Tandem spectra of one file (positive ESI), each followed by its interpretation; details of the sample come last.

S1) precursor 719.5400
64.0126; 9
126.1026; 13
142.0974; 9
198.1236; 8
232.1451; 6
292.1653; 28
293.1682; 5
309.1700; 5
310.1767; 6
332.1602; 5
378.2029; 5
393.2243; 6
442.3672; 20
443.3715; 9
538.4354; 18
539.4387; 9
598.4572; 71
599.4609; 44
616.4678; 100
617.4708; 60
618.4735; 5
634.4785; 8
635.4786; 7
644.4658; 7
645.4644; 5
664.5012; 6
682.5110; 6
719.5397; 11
By mass alone: 142.0974 C6H12N3O+. No formula scored well. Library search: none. Retention 407 s.

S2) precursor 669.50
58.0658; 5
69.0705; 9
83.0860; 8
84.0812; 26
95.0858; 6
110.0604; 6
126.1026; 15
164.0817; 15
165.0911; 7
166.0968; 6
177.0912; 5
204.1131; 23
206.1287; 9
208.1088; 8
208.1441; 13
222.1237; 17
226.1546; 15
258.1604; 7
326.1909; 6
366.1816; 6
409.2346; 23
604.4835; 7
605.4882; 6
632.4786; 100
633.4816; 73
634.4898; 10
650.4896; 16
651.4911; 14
By mass alone: 110.0604 C6H8NO+, 95.0858 C7H11+, 84.0812 C5H10N+, 83.0860 C6H11+, 69.0705 C5H9+, 58.0658 C3H8N+. No formula scored well. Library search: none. Retention 406 s.

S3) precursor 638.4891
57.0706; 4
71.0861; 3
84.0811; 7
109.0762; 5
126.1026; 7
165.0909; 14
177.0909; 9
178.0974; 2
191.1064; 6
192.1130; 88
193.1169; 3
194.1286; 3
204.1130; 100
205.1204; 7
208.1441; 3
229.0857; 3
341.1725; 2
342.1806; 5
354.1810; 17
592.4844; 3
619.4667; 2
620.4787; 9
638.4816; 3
By mass alone: 84.0811 C5H10N+. No formula scored well. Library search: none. Retention 407 s.

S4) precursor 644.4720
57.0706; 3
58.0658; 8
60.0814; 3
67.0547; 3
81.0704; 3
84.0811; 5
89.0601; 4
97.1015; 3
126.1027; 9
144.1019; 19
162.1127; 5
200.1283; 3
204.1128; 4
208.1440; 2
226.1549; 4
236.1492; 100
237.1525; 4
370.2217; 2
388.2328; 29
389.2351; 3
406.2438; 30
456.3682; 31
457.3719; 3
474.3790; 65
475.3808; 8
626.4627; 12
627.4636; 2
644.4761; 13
By mass alone: 162.1127 C7H16NO3+, 144.1019 C7H14NO2+, 58.0658 C3H8N+. No formula scored well. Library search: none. Retention 413 s.

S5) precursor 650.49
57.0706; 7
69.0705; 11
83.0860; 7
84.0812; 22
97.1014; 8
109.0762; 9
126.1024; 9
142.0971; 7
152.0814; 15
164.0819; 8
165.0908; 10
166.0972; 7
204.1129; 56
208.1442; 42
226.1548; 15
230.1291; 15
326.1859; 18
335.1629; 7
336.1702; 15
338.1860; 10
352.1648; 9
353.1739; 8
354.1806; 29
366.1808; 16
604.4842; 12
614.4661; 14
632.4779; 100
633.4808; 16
By mass alone: 166.0972 C8H12N3O+, 152.0814 C7H10N3O+, 109.0762 C6H9N2+, 97.1014 C7H13+, 84.0812 C5H10N+, 83.0860 C6H11+, 69.0705 C5H9+, 57.0706 C4H9+. No formula scored well. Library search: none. Retention 415 s.

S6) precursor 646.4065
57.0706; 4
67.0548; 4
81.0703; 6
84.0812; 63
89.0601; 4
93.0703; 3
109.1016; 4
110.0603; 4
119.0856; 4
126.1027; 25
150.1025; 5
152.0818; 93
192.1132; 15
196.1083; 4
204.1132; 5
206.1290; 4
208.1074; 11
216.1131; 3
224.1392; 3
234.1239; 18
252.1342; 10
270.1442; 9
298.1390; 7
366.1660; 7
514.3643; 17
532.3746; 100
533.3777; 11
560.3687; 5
By mass alone: 152.0818 C7H10N3O+, 150.1025 C8H12N3+, 84.0812 C5H10N+, 81.0703 C6H9+. No formula scored well. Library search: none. Retention 406 s.

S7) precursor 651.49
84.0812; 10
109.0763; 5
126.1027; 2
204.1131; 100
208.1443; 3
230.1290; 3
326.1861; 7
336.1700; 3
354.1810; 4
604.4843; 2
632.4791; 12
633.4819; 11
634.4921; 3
By mass alone: 109.0763 C6H9N2+, 84.0812 C5H10N+. No formula scored well. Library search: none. Retention 408 s.

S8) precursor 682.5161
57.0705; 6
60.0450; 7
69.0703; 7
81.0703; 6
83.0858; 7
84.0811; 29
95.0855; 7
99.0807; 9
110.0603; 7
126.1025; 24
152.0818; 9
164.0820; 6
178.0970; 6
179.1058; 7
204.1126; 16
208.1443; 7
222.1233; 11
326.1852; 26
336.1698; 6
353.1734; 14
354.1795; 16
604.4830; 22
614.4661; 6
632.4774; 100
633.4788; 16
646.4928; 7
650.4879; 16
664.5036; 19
By mass alone: 152.0818 C7H10N3O+, 110.0603 C6H8NO+, 99.0807 C6H11O+, 95.0855 C7H11+, 84.0811 C5H10N+, 83.0858 C6H11+, 69.0703 C5H9+, 60.0450 C2H6NO+. No formula scored well. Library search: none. Retention 412 s.

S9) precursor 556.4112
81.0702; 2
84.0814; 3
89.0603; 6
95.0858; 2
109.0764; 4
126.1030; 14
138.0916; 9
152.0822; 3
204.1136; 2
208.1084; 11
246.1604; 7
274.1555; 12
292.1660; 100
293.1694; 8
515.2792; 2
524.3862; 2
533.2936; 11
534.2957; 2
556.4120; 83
By mass alone: 138.0916 C8H12NO+, 89.0603 C4H9O2+. No formula scored well. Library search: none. Retention 409 s.

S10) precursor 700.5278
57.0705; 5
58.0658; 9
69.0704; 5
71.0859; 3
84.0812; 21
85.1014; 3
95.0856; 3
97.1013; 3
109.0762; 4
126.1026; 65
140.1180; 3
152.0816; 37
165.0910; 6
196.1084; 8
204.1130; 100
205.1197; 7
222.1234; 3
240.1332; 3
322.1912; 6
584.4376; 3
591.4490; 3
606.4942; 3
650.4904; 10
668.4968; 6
By mass alone: 152.0816 C7H10N3O+, 84.0812 C5H10N+, 69.0704 C5H9+, 58.0658 C3H8N+. No formula scored well. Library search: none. Retention 402 s.

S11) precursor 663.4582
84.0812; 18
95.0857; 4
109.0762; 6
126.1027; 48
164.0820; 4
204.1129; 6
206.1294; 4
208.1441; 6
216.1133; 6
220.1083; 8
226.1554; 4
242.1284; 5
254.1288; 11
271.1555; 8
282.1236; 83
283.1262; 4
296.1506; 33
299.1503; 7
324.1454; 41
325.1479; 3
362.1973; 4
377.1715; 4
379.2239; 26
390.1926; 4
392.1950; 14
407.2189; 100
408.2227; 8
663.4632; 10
By mass alone: 109.0762 C6H9N2+, 84.0812 C5H10N+. No formula scored well. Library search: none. Retention 410 s.

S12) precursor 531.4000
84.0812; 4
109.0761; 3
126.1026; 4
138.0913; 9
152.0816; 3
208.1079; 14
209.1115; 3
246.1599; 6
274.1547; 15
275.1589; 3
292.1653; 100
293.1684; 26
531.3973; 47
Ion formula probably C31H52N3O4+. What was isolated is the M+1 isotope of that ion. Retention 407 s.

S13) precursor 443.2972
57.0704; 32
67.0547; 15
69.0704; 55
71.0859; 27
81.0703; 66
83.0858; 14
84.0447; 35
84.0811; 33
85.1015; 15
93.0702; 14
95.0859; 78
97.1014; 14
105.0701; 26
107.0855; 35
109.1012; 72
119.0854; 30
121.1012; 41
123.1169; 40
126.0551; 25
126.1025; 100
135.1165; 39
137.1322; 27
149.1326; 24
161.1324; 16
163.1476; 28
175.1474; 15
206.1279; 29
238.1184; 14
By mass alone: 135.1165 C10H15+, 123.1169 C9H15+, 121.1012 C9H13+, 109.1012 C8H13+, 95.0859 C7H11+, 84.0447 C4H6NO+, 81.0703 C6H9+, 69.0704 C5H9+. No formula scored well. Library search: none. Retention 401 s.

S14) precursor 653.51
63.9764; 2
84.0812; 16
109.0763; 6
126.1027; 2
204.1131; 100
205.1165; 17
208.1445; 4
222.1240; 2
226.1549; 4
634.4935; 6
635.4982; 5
By mass alone: 109.0763 C6H9N2+, 84.0812 C5H10N+. No formula scored well. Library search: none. Retention 418 s.

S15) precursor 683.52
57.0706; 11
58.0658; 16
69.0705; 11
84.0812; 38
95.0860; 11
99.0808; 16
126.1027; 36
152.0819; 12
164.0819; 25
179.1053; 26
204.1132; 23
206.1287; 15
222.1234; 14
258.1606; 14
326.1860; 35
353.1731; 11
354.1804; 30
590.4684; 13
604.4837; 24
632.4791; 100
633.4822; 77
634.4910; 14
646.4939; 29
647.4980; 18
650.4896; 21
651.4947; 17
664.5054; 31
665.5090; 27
By mass alone: 152.0819 C7H10N3O+, 99.0808 C6H11O+, 95.0860 C7H11+, 84.0812 C5H10N+, 69.0705 C5H9+, 58.0658 C3H8N+, 57.0706 C4H9+. No formula scored well. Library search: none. Retention 414 s.

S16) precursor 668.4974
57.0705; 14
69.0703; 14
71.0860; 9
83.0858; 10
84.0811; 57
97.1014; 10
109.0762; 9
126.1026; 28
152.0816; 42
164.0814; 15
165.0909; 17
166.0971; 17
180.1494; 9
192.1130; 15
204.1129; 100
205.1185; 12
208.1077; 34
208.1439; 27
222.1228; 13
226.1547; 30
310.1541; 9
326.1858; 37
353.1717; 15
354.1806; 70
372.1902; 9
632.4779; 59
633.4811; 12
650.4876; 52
By mass alone: 166.0971 C8H12N3O+, 152.0816 C7H10N3O+, 97.1014 C7H13+, 84.0811 C5H10N+, 83.0858 C6H11+, 71.0860 C5H11+, 69.0703 C5H9+, 57.0705 C4H9+. No formula scored well. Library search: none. Retention 412 s.

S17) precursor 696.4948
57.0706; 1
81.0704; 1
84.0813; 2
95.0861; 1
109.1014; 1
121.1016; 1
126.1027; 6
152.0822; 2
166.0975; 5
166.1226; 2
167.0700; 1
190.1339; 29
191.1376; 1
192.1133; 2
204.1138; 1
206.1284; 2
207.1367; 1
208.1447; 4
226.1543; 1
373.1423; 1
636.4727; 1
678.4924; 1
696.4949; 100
By mass alone: 166.0975 C8H12N3O+, 152.0822 C7H10N3O+, 84.0813 C5H10N+. No formula scored well. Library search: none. Retention 403 s.

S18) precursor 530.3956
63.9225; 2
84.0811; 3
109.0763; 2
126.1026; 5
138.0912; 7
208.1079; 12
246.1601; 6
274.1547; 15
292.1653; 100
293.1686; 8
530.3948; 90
No formula scored well. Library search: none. Retention 406 s.

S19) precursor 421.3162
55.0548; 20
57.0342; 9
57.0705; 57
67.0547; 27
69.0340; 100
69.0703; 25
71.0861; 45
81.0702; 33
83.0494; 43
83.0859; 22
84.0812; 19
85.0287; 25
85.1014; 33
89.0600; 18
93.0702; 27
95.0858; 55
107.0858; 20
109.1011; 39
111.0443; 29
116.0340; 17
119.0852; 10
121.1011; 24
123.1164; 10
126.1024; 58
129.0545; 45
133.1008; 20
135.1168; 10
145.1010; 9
By mass alone: 109.1011 C8H13+, 95.0858 C7H11+, 85.1014 C6H13+, 83.0494 C5H7O+, 81.0702 C6H9+, 71.0861 C5H11+, 69.0340 C4H5O+, 57.0705 C4H9+. No formula scored well. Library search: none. Retention 400 s.

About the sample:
Organism: Euphorbiaceae
MS platform: Q-Exactive Plus
Preparation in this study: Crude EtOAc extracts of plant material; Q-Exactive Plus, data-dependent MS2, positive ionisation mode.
Material: plant crude extract
Method: Q-Exactive Plus, ddMS2, positive mode
Extract: ethyl acetate
Setting: New Caledonia
Dataset: New Caledonian Euphorbiaceae part1
MassIVE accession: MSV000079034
